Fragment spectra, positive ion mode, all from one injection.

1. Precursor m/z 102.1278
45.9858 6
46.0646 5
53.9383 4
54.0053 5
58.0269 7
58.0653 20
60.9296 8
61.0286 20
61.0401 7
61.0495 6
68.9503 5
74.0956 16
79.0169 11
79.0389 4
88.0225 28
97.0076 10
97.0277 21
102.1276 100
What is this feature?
Mass differences fit C4H8 to 46.0646. Best ion formula, uncertain: C6H16N+. Retention time: 483 s.

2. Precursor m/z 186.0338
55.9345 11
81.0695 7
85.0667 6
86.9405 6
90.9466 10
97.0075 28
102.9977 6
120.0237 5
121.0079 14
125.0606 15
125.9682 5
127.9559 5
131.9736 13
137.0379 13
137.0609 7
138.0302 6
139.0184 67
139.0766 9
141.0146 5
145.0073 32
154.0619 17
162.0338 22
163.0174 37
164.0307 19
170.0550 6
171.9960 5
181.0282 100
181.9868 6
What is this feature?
Low-mass fragments fit 138.0302 C5H4N3O2+. Retention time: 490 s.

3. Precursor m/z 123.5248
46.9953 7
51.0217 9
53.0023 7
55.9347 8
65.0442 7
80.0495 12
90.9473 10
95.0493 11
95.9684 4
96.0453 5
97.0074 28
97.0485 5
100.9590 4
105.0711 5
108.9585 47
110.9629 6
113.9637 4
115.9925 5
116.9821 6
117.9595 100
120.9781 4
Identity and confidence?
Unknown. Retention time: 466 s.

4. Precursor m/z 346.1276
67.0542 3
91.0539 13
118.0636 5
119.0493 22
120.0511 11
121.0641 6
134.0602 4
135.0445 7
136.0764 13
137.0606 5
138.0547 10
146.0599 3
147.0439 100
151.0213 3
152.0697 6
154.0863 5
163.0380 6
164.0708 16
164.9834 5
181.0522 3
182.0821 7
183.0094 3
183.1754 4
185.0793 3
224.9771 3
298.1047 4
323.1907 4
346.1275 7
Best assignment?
Ion C18H20NO6+, likely [M+H]+ of C18H19NO6; structure open. Retention time: 470 s.
Ranked candidates for C18H19NO6 [M+H]+: 0.10 O=C(O)C(Cc1ccc(O)cc1)NC(Cc1ccc(O)cc1)C(=O)O | 0.03 O=C(C=Cc1ccc(O)cc1)NC(CO)C(O)c1ccc(O)c(O)c1 (in silico) | 0.87 not listed

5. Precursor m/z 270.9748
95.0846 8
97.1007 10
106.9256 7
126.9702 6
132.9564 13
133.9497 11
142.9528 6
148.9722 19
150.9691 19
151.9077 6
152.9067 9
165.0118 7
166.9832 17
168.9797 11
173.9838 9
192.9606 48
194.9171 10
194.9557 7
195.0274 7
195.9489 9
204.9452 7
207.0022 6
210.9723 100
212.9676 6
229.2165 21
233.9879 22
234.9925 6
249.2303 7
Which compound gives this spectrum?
Reads as inorganic or metal-containing ion. Retention time: 458 s.

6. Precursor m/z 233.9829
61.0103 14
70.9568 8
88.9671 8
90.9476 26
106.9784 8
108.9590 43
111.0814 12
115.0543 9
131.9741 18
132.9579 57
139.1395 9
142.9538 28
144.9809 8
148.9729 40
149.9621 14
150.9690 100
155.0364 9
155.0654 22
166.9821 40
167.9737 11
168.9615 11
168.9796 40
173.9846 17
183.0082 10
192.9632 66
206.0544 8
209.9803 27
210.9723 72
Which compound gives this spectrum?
Reads as inorganic or metal-containing ion. Retention time: 472 s.

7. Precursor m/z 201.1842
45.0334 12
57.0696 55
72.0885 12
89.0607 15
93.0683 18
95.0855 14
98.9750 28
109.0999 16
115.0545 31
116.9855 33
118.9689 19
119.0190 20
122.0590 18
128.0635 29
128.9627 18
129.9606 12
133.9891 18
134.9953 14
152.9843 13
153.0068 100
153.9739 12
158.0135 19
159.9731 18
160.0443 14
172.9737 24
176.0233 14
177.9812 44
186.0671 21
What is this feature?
Best ion formula, uncertain: C12H25O2+. Some main peaks are unassigned, so the spectrum may be mixed. Retention time: 460 s.

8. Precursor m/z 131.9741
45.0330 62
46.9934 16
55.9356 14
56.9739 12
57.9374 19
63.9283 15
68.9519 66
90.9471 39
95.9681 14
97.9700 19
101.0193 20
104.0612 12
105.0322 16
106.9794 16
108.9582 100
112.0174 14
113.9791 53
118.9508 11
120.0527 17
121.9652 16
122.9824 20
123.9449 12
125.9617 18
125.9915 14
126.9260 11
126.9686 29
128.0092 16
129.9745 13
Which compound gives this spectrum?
Reads as inorganic or metal-containing ion. Retention time: 466 s.

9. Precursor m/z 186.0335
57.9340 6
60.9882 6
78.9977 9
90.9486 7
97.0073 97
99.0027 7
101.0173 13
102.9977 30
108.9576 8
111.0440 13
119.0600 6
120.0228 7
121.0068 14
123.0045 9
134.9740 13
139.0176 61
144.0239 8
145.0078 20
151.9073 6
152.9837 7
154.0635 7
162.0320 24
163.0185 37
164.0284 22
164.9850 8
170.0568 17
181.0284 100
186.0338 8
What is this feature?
Low-mass fragments fit 111.0440 C6H7O2+. Retention time: 468 s.

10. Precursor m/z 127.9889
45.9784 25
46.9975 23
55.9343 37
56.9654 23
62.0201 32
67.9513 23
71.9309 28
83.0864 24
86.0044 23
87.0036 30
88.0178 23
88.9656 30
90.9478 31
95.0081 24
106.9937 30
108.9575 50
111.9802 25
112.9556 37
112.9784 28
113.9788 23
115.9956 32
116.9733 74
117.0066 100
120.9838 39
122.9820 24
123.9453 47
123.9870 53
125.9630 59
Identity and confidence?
Reads as inorganic or metal-containing ion. Retention time: 493 s.

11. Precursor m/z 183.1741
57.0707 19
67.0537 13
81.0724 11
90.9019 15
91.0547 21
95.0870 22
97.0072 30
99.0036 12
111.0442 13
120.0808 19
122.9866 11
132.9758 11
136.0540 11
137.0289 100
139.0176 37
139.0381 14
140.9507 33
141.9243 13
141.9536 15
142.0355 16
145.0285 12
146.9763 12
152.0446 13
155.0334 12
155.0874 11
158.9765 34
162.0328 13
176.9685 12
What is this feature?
Low-mass fragments fit 67.0537 C5H7+. Retention time: 488 s.

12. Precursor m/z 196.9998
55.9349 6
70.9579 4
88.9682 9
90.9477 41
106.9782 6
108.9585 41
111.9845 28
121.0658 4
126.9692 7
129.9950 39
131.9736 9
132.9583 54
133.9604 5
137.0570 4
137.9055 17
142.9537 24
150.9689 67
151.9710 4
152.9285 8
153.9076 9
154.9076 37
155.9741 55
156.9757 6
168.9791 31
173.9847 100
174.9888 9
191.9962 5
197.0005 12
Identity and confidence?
Reads as inorganic or metal-containing ion. Retention time: 466 s.

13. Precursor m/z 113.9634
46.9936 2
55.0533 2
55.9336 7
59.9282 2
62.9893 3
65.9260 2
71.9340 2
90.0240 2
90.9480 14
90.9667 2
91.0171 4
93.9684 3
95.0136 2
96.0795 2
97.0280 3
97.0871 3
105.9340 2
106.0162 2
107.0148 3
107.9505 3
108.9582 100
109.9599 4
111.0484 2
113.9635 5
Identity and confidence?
Reads as inorganic or metal-containing ion. Retention time: 480 s.

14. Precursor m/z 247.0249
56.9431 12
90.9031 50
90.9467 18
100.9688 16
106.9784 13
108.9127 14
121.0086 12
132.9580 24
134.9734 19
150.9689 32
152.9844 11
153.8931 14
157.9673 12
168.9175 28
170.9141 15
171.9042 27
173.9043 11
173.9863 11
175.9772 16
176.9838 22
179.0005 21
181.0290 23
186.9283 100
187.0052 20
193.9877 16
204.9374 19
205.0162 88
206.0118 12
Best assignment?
Reads as inorganic or metal-containing ion. Retention time: 460 s.

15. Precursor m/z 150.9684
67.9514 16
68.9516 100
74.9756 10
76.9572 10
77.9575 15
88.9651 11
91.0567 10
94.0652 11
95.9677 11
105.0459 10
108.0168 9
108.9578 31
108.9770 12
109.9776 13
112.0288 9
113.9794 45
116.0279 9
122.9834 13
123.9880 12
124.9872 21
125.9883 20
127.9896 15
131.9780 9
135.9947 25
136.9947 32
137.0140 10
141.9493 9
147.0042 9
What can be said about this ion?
Reads as inorganic or metal-containing ion. Retention time: 473 s.

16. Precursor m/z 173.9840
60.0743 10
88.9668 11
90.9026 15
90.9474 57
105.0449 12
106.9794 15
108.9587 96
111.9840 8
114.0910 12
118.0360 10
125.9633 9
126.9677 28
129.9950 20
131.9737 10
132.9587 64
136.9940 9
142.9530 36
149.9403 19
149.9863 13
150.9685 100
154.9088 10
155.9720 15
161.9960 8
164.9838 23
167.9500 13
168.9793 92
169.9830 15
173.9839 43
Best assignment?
Reads as inorganic or metal-containing ion. Retention time: 487 s.

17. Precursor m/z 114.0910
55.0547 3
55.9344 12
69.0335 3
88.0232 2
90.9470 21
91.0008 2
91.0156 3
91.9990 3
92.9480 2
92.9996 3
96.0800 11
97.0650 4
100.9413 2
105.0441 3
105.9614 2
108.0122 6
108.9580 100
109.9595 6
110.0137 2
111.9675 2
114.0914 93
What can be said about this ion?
Mass differences fit H2O to 96.0800. Ion C6H12NO+, likely [M+H]+ of C6H11NO; structure open. Some main peaks are unassigned, so the spectrum may be mixed. Retention time: 485 s.

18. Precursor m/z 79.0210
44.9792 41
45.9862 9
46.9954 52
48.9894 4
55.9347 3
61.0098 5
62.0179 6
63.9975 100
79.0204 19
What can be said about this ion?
Mass differences fit CH4O to 46.9954. Composition C2H7OS+; not identified further. Retention time: 460 s.

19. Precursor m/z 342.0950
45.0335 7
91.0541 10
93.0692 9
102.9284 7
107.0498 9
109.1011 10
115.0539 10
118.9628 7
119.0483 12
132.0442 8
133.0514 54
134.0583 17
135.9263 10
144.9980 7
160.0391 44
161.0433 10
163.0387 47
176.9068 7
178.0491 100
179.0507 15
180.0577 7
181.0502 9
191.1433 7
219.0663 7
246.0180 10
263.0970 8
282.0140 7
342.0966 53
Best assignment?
Low-mass fragments fit 115.0539 C9H7+, 109.1011 C8H13+, 91.0541 C7H7+, 45.0335 C2H5O+. Retention time: 473 s.

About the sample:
Species: Stereospermum acuminatissimum
Study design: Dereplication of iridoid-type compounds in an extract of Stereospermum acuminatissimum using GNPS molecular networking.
Data set: extraction of irridoids from stereospermum genus.
Tags: iridoids
